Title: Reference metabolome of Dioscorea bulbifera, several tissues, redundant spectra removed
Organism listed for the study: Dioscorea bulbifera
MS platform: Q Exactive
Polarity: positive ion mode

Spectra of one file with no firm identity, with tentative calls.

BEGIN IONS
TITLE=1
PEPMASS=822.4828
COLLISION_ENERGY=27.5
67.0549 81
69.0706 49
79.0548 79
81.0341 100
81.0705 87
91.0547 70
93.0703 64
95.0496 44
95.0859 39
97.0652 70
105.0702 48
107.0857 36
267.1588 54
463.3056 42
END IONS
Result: Fragments with one fitting formula: 107.0857 C8H11+, 105.0702 C8H9+, 97.0652 C6H9O+, 95.0859 C7H11+, 95.0496 C6H7O+, 93.0703 C7H9+, 91.0547 C7H7+, 81.0705 C6H9+, 81.0341 C5H5O+, 79.0548 C6H7+. Possible markers: 91.0547 (benzyl or tropylium).

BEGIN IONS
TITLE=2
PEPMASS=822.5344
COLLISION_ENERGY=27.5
67.0549 41 C5H7+
69.0705 27 C5H9+
79.0548 34 C6H7+
81.0704 36 C6H9+
91.0546 19 C7H7+
93.0702 29 C7H9+
95.0859 25 C7H11+
105.0701 15 C8H9+
107.0857 18 C8H11+
223.1323 18 C13H19O3+
291.1948 100 C18H27O3+
335.2573 59 C21H35O3+
365.2316 45 C21H33O5+
625.4451 55 C39H61O6+
END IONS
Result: Likely formula C45H72O12 ([M+NH4]+, ion C45H76NO12+).

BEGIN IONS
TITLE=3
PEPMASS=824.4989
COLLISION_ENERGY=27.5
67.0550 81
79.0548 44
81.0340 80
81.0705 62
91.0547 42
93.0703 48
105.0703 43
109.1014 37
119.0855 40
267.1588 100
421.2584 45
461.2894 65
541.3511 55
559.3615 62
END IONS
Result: Fragments with one fitting formula: 119.0855 C9H11+, 109.1014 C8H13+, 105.0703 C8H9+, 93.0703 C7H9+, 91.0547 C7H7+, 81.0705 C6H9+, 81.0340 C5H5O+, 79.0548 C6H7+. Possible markers: 91.0547 (benzyl or tropylium).

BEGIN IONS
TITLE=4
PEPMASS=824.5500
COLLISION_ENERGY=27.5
67.0549 57 C5H7+
79.0548 50 C6H7+
81.0704 45 C6H9+
91.0546 63 C7H7+
93.0703 47 C7H9+
95.0858 41 C7H11+
105.0701 58 C8H9+
107.0857 31 C8H11+
117.0700 27 C9H9+
119.0857 35 C9H11+
121.1010 26 C9H13+
131.0854 28 C10H11+
145.1011 27 C11H13+
609.4505 100
END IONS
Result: Ion formula probably C45H78NO12+.

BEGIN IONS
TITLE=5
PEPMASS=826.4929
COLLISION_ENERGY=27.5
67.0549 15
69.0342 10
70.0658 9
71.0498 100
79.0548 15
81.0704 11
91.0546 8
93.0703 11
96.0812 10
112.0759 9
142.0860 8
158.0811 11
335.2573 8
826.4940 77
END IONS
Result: Fragments with one fitting formula: 158.0811 C7H12NO3+, 142.0860 C7H12NO2+, 112.0759 C6H10NO+, 96.0812 C6H10N+, 93.0703 C7H9+, 91.0546 C7H7+, 81.0704 C6H9+, 79.0548 C6H7+.

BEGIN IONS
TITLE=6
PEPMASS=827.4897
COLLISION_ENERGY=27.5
61.0292 5 C2H5O2+
67.0549 5 C5H7+
79.0548 5 C6H7+
81.0704 5 C6H9+
85.0291 5 C4H5O2+
91.0548 6 C7H7+
93.0706 5 C7H9+
95.0859 4 C7H11+
97.0287 4 C5H5O2+
105.0701 4 C8H9+
315.1929 5 C18H28NaO3+
533.2711 9 C27H42NaO9+
535.2891 9
827.4901 100 precursor
END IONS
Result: Likely formula C45H72O12 ([M+Na]+, ion C45H72NaO12+).

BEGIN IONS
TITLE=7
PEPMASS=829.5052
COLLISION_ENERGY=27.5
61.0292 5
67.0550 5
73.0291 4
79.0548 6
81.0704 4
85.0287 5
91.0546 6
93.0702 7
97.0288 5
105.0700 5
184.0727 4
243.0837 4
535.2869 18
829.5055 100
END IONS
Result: Fragments with one fitting formula: 105.0700 C8H9+, 97.0288 C5H5O2+, 93.0702 C7H9+, 91.0546 C7H7+, 85.0287 C4H5O2+, 81.0704 C6H9+, 79.0548 C6H7+, 73.0291 C3H5O2+. Possible markers: 91.0546 (benzyl or tropylium).

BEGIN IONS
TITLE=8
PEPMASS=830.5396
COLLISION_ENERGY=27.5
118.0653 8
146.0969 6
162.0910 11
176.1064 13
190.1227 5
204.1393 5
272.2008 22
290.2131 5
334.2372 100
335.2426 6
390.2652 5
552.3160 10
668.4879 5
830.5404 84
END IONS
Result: Fragments with one fitting formula: 146.0969 C10H12N+, 118.0653 C8H8N+.

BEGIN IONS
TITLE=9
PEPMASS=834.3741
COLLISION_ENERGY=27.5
69.0342 43 C4H5O+
81.0340 54 C5H5O+
81.0704 54 C6H9+
85.0289 100 C4H5O2+
87.0082 40 C3H3O3+
93.0703 62 C7H9+
95.0859 40 C7H11+
97.0288 52 C5H5O2+
105.0185 38 C3H5O4+
107.0858 49 C8H11+
109.0286 56 C6H5O2+
119.0856 32 C9H11+
121.1012 43 C9H13+
127.0389 92 C6H7O3+
END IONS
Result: Likely formula C38H56O19 ([M+NH4]+, ion C38H60NO19+).

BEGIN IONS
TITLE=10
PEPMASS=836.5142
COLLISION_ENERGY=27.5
67.0550 34 C5H7+
69.0706 26 C5H9+
79.0548 28 C6H7+
81.0705 39 C6H9+
91.0546 36 C7H7+
93.0704 25 C7H9+
97.0652 25 C6H9O+
105.0702 49 C8H9+
119.0856 26 C9H11+
275.2002 62 C18H27O2+
291.1950 47 C18H27O3+
349.2371 25 C21H33O4+
365.2316 36 C21H33O5+
639.4250 100 C39H59O7+
END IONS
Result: Likely formula C45H70O13 ([M+NH4]+, ion C45H74NO13+).

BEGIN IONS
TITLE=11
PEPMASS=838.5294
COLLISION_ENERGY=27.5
67.0549 59 C5H7+
69.0706 47 C5H9+
79.0548 70 C6H7+
81.0704 65 C6H9+
91.0547 81 C7H7+
93.0703 65 C7H9+
105.0701 76 C8H9+
119.0856 57 C9H11+
133.1011 42 C10H13+
259.2055 47 C18H27O+
291.1949 100 C18H27O3+
333.2421 46 C21H33O3+
365.2321 39 C21H33O5+
623.4301 58
END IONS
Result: Ion formula probably C45H76NO13+.

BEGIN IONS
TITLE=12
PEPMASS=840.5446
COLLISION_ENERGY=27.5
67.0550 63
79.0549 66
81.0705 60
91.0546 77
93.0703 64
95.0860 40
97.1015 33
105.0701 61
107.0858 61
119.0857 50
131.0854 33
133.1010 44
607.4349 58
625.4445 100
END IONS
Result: Fragments with one fitting formula: 133.1010 C10H13+, 131.0854 C10H11+, 119.0857 C9H11+, 107.0858 C8H11+, 105.0701 C8H9+, 97.1015 C7H13+, 95.0860 C7H11+, 93.0703 C7H9+, 91.0546 C7H7+, 81.0705 C6H9+, 79.0549 C6H7+. Possible markers: 91.0546 (benzyl or tropylium).

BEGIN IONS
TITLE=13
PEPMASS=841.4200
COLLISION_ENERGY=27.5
69.0342 78 C4H5O+
83.0497 32 C5H7O+
85.0289 18 C4H5O2+
111.0442 30 C6H7O2+
129.0546 54 C6H9O3+
147.1167 20 C11H15+
157.1011 23 C12H13+
166.0861 20
233.0652 24 C9H13O7+
253.1948 100 C19H25+
271.2052 30 C19H27O+
411.2894 19 C27H39O3+
647.2704 32
679.2959 46 C34H47O14+
END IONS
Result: Ion formula probably C42H65O17+. Class: Steroids and steroid derivatives.

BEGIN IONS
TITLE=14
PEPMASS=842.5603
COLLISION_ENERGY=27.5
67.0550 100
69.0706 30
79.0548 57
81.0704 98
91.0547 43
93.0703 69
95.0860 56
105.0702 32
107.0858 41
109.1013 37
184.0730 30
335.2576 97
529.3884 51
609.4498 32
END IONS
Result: Fragments with one fitting formula: 109.1013 C8H13+, 107.0858 C8H11+, 105.0702 C8H9+, 95.0860 C7H11+, 93.0703 C7H9+, 91.0547 C7H7+, 81.0704 C6H9+, 79.0548 C6H7+. Possible markers: 91.0547 (benzyl or tropylium).

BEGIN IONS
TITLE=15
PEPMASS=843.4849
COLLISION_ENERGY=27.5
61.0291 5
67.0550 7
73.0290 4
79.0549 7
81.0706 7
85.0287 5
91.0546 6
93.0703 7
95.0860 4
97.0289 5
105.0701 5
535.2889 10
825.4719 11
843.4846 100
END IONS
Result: Fragments with one fitting formula: 105.0701 C8H9+, 97.0289 C5H5O2+, 95.0860 C7H11+, 93.0703 C7H9+, 91.0546 C7H7+, 85.0287 C4H5O2+, 73.0290 C3H5O2+. Possible markers: 91.0546 (benzyl or tropylium).

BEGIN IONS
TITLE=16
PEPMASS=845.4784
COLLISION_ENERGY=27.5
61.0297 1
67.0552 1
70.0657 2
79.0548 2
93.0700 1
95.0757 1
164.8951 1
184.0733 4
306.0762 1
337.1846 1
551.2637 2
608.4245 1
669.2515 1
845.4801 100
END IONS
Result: Fragments with one fitting formula: 93.0700 C7H9+, 79.0548 C6H7+, 70.0657 C4H8N+. Possible markers: 70.0657 (proline immonium).

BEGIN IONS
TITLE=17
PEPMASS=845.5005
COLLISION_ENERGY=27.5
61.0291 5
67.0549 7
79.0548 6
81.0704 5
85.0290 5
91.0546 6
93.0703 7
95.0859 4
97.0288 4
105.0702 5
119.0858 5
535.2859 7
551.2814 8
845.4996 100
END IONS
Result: Fragments with one fitting formula: 119.0858 C9H11+, 105.0702 C8H9+, 97.0288 C5H5O2+, 95.0859 C7H11+, 93.0703 C7H9+, 91.0546 C7H7+, 85.0290 C4H5O2+, 81.0704 C6H9+, 79.0548 C6H7+. Possible markers: 91.0546 (benzyl or tropylium).

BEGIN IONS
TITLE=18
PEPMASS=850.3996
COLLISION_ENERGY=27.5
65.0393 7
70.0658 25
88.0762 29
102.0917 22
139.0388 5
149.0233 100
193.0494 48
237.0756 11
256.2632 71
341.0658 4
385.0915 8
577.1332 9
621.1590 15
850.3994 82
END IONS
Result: Fragments with one fitting formula: 139.0388 C7H7O3+, 102.0917 C5H12NO+, 88.0762 C4H10NO+.

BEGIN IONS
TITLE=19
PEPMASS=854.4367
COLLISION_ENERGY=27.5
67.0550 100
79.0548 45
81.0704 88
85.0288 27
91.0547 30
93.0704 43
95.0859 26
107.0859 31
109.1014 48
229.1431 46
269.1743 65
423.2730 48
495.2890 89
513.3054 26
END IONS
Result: Fragments with one fitting formula: 109.1014 C8H13+, 107.0859 C8H11+, 95.0859 C7H11+, 93.0704 C7H9+, 91.0547 C7H7+, 85.0288 C4H5O2+, 81.0704 C6H9+, 79.0548 C6H7+. Possible markers: 91.0547 (benzyl or tropylium).

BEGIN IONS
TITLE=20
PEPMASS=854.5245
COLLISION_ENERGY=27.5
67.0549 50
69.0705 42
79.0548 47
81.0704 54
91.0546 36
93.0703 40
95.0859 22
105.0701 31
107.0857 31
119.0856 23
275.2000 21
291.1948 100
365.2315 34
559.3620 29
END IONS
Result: Fragments with one fitting formula: 119.0856 C9H11+, 107.0857 C8H11+, 105.0701 C8H9+, 95.0859 C7H11+, 93.0703 C7H9+, 91.0546 C7H7+, 81.0704 C6H9+, 79.0548 C6H7+. Possible markers: 91.0546 (benzyl or tropylium).

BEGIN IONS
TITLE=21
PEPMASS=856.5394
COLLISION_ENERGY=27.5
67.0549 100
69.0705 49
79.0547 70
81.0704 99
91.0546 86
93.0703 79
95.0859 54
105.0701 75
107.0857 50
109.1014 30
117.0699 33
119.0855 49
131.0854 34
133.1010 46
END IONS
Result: Fragments with one fitting formula: 133.1010 C10H13+, 131.0854 C10H11+, 119.0855 C9H11+, 117.0699 C9H9+, 109.1014 C8H13+, 107.0857 C8H11+, 105.0701 C8H9+, 95.0859 C7H11+, 93.0703 C7H9+, 91.0546 C7H7+, 81.0704 C6H9+, 79.0547 C6H7+, 69.0705 C5H9+. Possible markers: 91.0546 (benzyl or tropylium).

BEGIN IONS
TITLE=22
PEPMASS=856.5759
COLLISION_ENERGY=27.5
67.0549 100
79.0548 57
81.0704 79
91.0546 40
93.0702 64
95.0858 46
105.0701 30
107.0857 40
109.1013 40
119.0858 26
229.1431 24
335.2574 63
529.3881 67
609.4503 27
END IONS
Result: Fragments with one fitting formula: 119.0858 C9H11+, 109.1013 C8H13+, 107.0857 C8H11+, 105.0701 C8H9+, 95.0858 C7H11+, 93.0702 C7H9+, 91.0546 C7H7+, 81.0704 C6H9+, 79.0548 C6H7+. Possible markers: 91.0546 (benzyl or tropylium).

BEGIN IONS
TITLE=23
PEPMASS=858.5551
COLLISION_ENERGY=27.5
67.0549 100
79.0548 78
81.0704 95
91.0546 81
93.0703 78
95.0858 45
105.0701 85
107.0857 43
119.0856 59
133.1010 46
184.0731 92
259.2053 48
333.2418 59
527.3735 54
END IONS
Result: Fragments with one fitting formula: 133.1010 C10H13+, 119.0856 C9H11+, 107.0857 C8H11+, 105.0701 C8H9+, 95.0858 C7H11+, 93.0703 C7H9+, 91.0546 C7H7+, 81.0704 C6H9+, 79.0548 C6H7+. Possible markers: 91.0546 (benzyl or tropylium).

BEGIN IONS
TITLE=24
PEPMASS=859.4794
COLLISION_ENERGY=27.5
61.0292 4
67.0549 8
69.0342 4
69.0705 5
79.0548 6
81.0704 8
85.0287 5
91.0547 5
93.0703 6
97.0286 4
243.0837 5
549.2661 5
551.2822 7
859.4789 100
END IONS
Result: Fragments with one fitting formula: 97.0286 C5H5O2+, 93.0703 C7H9+, 91.0547 C7H7+, 85.0287 C4H5O2+, 81.0704 C6H9+, 79.0548 C6H7+. Possible markers: 91.0547 (benzyl or tropylium).

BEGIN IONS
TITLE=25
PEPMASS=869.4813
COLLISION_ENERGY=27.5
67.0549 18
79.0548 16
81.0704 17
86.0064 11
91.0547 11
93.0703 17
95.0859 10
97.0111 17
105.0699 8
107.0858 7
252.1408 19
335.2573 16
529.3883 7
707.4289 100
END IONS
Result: Mass differences fit C6H10O5 to 707.4289. Fragments with one fitting formula: 107.0858 C8H11+, 105.0699 C8H9+, 95.0859 C7H11+, 93.0703 C7H9+, 91.0547 C7H7+, 81.0704 C6H9+, 79.0548 C6H7+.

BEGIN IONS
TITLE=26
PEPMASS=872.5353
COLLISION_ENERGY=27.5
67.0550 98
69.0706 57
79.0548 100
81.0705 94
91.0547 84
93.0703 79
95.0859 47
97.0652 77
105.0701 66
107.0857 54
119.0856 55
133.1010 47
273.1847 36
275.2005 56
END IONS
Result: Fragments with one fitting formula: 133.1010 C10H13+, 119.0856 C9H11+, 107.0857 C8H11+, 105.0701 C8H9+, 97.0652 C6H9O+, 95.0859 C7H11+, 93.0703 C7H9+, 91.0547 C7H7+, 81.0705 C6H9+, 79.0548 C6H7+. Possible markers: 91.0547 (benzyl or tropylium).

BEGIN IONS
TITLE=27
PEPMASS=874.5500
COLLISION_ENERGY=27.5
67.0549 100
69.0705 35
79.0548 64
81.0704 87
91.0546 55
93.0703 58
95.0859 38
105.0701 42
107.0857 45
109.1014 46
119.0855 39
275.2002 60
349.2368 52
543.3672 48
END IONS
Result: Fragments with one fitting formula: 119.0855 C9H11+, 109.1014 C8H13+, 107.0857 C8H11+, 105.0701 C8H9+, 95.0859 C7H11+, 93.0703 C7H9+, 91.0546 C7H7+, 81.0704 C6H9+, 79.0548 C6H7+. Possible markers: 91.0546 (benzyl or tropylium).

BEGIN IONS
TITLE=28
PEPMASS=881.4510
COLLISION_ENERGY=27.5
69.0342 9 C4H5O+
71.0498 39 C4H7O+
81.0704 15 C6H9+
83.0497 20 C5H7O+
85.0289 55 C4H5O2+
91.0546 7 C7H7+
111.0442 10 C6H7O2+
129.0546 12 C6H9O3+
153.0908 9 C9H13O2+
157.1010 9 C12H13+
177.0909 10 C11H13O2+
213.1634 14 C16H21+
427.2838 8 C27H39O4+
881.4512 100 precursor
END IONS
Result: Ion formula probably C45H69O17+.

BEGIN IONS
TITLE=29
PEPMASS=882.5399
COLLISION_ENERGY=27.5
67.0549 14 C5H7+
71.0862 15 C5H11+
81.0340 34 C5H5O+
81.0704 19 C6H9+
83.0860 17 C6H11+
85.0288 24 C4H5O2+
91.0546 17 C7H7+
95.0859 14 C7H11+
193.1220 26 C12H17O2+
211.1325 43 C12H19O3+
267.1586 18 C15H23O4+
285.1691 67 C15H25O5+
313.2730 62 C19H37O3+
523.3983 100 C31H55O6+
END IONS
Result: Likely formula C43H76O17 ([M+NH4]+, ion C43H80NO17+).
